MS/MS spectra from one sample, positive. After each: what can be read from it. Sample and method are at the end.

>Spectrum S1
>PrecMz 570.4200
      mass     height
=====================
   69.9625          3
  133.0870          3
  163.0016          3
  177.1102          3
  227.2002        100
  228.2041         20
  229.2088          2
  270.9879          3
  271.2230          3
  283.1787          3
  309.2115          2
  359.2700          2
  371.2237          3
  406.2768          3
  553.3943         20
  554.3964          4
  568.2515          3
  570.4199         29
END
Likely CCCCCCCCCCCC(=O)OCCOCCOCCOCCOCCOCCOCCOCCO or a close isomer (C28H56O10, [M+NH4]+). Retention time: 6.0 min.
Candidates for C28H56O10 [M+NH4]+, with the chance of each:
- CCCCCCCCCCCC(=O)OCCOCCOCCOCCOCCOCCOCCOCCO: 71%
- other: 29%
Fragment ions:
- 227.2002 C14H27O2+
- 553.3943 C28H57O10+ (loss of NH3)
- 570.4199 C28H60NO10+ (precursor)

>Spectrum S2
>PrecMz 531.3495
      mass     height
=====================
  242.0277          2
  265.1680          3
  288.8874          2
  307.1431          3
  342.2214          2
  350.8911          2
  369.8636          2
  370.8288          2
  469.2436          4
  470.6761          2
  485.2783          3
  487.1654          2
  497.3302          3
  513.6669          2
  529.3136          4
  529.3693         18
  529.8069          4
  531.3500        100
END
Ion formula probably C26H52NaO9+. Another ion of the same compound would help confirm this. Retention time: 6.0 min.

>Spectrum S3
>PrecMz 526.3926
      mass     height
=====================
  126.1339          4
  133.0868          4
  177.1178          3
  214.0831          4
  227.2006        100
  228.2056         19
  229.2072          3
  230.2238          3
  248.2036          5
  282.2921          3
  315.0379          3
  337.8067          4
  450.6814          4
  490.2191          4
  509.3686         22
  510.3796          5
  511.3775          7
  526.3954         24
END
[M+NH4]+ of C26H52O9; a weak lead is CCCCCCCCCCCC(=O)OCCOCCOCCOCCOCCOCCOCCO or something close to it. This scan alone may not settle the call. Retention time: 6.0 min.
Candidates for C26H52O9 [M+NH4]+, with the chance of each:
- CCCCCCCCCCCC(=O)OCCOCCOCCOCCOCCOCCOCCO: 64%
- other: 36%
Fragment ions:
- 227.2006 C14H27O2+
- 248.2036 C16H26NO+
- 509.3686 C26H53O9+ (loss of NH3)
- 526.3954 C26H56NO9+ (precursor)

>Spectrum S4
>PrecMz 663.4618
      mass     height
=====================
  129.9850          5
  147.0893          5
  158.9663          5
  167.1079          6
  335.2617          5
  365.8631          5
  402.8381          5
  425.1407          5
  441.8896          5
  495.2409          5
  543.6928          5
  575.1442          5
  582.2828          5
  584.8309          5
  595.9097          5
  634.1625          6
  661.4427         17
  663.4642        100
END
Ion formula probably C40H64NaO6+. This scan alone may not settle the call. Retention time: 6.2 min.

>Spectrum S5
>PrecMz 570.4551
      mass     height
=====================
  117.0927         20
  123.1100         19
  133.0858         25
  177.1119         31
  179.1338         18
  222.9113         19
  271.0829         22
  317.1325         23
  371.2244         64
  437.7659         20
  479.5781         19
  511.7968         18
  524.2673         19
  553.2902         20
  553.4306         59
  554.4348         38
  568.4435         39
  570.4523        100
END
Ion formula probably C29H64NO9+. This scan alone may not settle the call. Retention time: 6.4 min.

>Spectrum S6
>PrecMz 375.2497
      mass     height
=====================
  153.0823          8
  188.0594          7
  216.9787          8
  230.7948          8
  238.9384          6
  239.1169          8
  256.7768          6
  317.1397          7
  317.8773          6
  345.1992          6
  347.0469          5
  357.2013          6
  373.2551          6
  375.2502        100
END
Ion formula probably C21H36NaO4+. Another ion of the same compound would help confirm this. Retention time: 6.4 min.

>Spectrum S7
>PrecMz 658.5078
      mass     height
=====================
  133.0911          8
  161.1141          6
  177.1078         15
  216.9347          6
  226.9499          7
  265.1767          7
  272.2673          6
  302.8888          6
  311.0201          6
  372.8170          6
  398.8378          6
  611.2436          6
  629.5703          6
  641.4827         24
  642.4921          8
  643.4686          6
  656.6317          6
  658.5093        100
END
Ion formula probably C33H72NO11+. The call may need more than this one scan. Retention time: 6.5 min.

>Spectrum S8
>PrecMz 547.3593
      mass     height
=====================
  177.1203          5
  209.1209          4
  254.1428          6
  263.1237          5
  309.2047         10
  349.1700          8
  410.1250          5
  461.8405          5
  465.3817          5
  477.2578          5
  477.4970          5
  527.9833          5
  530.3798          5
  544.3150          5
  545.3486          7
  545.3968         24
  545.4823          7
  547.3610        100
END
Ion formula probably C27H56KO8+. Another ion of the same compound would help confirm this. Retention time: 6.8 min.

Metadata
Source: Cyanobacteria
Mass spectrometer: maXis
Study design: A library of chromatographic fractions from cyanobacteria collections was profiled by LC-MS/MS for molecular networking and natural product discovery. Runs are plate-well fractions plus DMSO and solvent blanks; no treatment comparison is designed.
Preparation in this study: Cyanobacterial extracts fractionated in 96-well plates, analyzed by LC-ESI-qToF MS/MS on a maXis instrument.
Method: LC-ESI-qToF MS/MS, maXis
Dataset: Cyanobacteria
Repository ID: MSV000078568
